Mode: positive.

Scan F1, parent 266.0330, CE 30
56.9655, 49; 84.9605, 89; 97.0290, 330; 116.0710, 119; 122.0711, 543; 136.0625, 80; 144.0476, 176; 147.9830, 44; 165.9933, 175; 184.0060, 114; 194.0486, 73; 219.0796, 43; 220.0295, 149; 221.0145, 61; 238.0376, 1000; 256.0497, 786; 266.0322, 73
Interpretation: Reads as calcium adduct ion (CaC10H12NO5+). This scan alone may not settle the call. Confidence 0.88. RT = 2.3 min

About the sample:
Species: Homo sapiens
MS platform: Agilent 6545 QTOF
Extract: 80% methanol
Genotype: KDM2B knockdown (shKDM2B)
Material: breast cancer cells
Strain: MDA-MB-231
Sample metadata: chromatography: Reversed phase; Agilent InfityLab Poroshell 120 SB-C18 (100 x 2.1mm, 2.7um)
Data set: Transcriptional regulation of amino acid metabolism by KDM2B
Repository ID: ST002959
